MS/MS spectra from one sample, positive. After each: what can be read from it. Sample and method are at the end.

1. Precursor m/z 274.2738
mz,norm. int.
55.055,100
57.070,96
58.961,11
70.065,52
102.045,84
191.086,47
Composition C16H36NO2+; not identified further. RT = 7.5 min

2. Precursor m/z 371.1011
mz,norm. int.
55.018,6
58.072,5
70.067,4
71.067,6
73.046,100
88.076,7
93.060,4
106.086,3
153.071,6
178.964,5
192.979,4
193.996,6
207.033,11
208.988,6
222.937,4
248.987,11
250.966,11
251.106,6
Reads as siloxane background ion. (p = 0.95). RT = 7.4 min

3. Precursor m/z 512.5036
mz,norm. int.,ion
55.055,8,C4H7+
56.050,4,C3H6N+
57.070,100,C4H9+
58.066,7,C3H8N+
58.075,7,
70.065,19,C4H8N+
71.086,7,C5H11+
81.069,8,C6H9+
85.101,11,C6H13+
88.076,7,C4H10NO+
93.068,7,
98.103,4,
106.085,4,
117.061,6,
131.083,5,
136.021,5,
274.275,4,
277.281,6,
Tentative composition C32H66NO3+. This scan alone may not settle the call. (p = 0.85). RT = 7.4 min

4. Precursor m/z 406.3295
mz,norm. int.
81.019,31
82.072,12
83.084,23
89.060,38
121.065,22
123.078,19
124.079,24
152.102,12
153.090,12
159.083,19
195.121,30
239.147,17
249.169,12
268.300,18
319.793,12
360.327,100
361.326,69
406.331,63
Low-mass fragments fit 121.065 C8H9O+, 89.060 C4H9O2+. Commonly read as 89.060 (polyethylene glycol unit), though other structures fit. No formula scored well. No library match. RT = 7.4 min

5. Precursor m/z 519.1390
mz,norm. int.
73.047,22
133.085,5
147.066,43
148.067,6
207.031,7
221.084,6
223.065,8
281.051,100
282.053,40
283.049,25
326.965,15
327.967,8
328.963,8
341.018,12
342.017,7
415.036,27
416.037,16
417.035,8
Reads as siloxane background ion. (p = 0.95). RT = 7.4 min

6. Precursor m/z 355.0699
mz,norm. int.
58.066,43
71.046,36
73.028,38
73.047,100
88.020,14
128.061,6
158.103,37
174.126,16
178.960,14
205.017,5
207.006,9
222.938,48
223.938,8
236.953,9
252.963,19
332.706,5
Low-mass fragments fit 73.028 C3H5O2+, 58.066 C3H8N+. No formula scored well. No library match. RT = 7.3 min

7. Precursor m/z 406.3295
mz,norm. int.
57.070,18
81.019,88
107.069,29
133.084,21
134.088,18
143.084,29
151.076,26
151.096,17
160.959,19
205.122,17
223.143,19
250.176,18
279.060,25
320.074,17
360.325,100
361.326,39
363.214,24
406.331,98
Mass differences fit CH2O2 to 360.325. Low-mass fragments fit 57.070 C4H9+. No formula scored well. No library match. RT = 7.4 min

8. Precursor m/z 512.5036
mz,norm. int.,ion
57.069,3,C4H9+
73.063,5,
89.059,22,
133.086,15,
135.103,2,
169.195,4,C12H25+
177.112,8,
178.115,3,
181.124,5,
221.136,4,
256.262,25,C16H34NO+
257.265,8,
258.252,5,
274.274,5,C16H36NO2+
283.262,22,C18H35O2+
495.393,3,
496.399,2,
512.503,100,C32H66NO3+ precursor
Composition C32H66NO3+; not identified further. This scan alone may not settle the call. (p = 0.92). RT = 7.4 min

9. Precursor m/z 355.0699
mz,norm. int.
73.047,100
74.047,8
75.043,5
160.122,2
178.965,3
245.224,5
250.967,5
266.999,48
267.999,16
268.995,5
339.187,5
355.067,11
Reads as siloxane background ion. (p = 0.95). RT = 7.5 min

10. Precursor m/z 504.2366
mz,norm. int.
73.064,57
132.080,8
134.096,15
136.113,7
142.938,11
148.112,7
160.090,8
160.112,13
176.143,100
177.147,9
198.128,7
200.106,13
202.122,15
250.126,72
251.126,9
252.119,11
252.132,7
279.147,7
Low-mass fragments fit 160.112 C11H14N+, 148.112 C10H14N+, 134.096 C9H12N+, 132.080 C9H10N+. No formula scored well. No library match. RT = 7.5 min

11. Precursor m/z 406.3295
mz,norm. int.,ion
57.035,35,
77.038,66,C6H5+
79.055,53,C6H7+
86.097,72,C5H12N+
91.055,100,C7H7+
121.088,39,C8H11N+•
181.096,3,
254.191,51,
257.176,23,
390.316,6,
Tentative composition C23H45NNaO3+. This ion alone may not settle the call. (p = 0.62). RT = 7.5 min

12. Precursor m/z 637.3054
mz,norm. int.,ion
57.070,100,C4H9+
69.069,33,C5H9+
85.998,28,
89.060,41,C4H9O2+
100.047,23,
131.072,23,
148.123,29,
231.138,31,C15H19O2+
283.110,31,
312.295,32,
337.023,98,
338.029,25,
393.087,91,C10H18N4NaO11+
394.090,39,
395.087,23,
525.183,45,
581.239,64,C19H38N6NaO13+ (loss of C4H8)
582.245,26,
Tentative composition C23H46N6NaO13+. This scan alone may not settle the call. (p = 0.77). RT = 7.3 min

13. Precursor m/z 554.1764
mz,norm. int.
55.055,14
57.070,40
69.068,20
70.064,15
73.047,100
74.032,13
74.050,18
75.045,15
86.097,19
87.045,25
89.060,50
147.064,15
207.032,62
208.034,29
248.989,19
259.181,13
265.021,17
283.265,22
Reads as siloxane background ion. This scan alone may not settle the call. (p = 0.93). RT = 7.3 min

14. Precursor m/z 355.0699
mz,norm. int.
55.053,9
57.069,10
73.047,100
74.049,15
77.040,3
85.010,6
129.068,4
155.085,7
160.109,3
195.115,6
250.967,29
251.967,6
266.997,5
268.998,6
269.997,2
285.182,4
Reads as siloxane background ion. (p = 0.95). RT = 7.3 min

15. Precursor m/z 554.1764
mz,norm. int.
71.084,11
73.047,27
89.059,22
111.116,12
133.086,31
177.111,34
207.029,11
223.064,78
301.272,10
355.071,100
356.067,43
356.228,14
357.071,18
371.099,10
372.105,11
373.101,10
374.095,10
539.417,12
Reads as siloxane background ion. This scan alone may not settle the call. (p = 0.93). RT = 7.3 min

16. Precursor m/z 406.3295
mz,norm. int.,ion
81.018,10,
85.100,18,
87.042,16,
89.060,82,
107.069,7,
133.085,12,
147.119,12,
195.120,9,
196.124,22,
200.110,10,
201.164,13,C15H21+
296.173,4,
327.143,5,
360.322,95,C22H43NNaO+ (loss of CH2O2)
360.833,3,
361.329,100,
391.224,12,
406.331,71,C23H45NNaO3+ precursor
Tentative composition C23H45NNaO3+. This ion alone may not settle the call. (p = 0.78). RT = 7.5 min

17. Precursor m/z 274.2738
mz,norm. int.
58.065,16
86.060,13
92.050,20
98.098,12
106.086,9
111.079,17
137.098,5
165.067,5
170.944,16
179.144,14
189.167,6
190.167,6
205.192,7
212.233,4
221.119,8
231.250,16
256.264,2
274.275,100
C16H36NO2+; most likely C16H35NO2 as [M+H]+. No structure assigned. RT = 7.3 min

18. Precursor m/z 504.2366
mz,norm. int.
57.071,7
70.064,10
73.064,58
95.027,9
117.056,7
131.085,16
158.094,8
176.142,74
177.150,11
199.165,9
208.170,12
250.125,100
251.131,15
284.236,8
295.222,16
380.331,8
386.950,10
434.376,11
Low-mass fragments fit 131.085 C10H11+, 70.064 C4H8N+. No formula scored well. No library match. RT = 7.5 min

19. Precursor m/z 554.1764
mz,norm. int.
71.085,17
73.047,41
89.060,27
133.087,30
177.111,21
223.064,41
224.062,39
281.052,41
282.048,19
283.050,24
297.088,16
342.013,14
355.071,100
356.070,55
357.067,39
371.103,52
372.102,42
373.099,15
Low-mass fragments fit 133.087 C6H13O3+, 89.060 C4H9O2+, 71.085 C5H11+. Commonly read as 133.087 (polyethylene glycol unit), 89.060 (polyethylene glycol unit), though other structures fit. No formula scored well. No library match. RT = 7.5 min

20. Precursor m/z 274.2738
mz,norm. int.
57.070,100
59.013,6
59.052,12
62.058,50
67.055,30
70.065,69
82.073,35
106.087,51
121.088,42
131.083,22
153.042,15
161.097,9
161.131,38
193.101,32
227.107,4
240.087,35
C16H36NO2+; most likely C16H35NO2 as [M+H]+. No structure assigned. RT = 7.5 min

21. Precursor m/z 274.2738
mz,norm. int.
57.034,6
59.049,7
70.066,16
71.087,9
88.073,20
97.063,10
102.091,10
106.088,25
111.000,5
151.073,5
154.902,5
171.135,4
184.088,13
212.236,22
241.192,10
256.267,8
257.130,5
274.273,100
Composition C16H36NO2+; not identified further. RT = 7.5 min

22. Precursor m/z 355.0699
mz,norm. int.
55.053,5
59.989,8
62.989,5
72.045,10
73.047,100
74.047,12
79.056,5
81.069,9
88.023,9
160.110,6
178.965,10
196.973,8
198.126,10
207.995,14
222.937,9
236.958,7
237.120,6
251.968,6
Reads as siloxane background ion. This scan alone may not settle the call. (p = 0.93). RT = 7.5 min

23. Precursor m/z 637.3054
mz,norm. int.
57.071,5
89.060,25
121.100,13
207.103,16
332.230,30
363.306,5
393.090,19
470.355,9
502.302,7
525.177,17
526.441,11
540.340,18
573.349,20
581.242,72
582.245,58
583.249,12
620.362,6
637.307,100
Mass differences fit C4H8 to 581.242. Low-mass fragments fit 89.060 C4H9O2+. Commonly read as 89.060 (polyethylene glycol unit), though other structures fit. No formula scored well. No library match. RT = 7.3 min

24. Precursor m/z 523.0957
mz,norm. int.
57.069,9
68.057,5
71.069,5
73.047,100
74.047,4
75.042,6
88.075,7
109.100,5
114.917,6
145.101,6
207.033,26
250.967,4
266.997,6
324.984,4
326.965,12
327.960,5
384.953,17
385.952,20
Low-mass fragments fit 145.101 C11H13+, 88.075 C4H10NO+, 57.069 C4H9+. No formula scored well. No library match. RT = 7.4 min

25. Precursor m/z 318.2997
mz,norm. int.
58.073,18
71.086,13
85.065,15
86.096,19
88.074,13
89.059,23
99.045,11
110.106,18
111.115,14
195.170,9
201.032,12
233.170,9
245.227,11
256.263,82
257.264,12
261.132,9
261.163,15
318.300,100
Composition C18H40NO3+; not identified further. RT = 7.5 min

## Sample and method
Organism or sample type: Tunicata
Instrument: 6545 Q-TOF LC/MS
Preparation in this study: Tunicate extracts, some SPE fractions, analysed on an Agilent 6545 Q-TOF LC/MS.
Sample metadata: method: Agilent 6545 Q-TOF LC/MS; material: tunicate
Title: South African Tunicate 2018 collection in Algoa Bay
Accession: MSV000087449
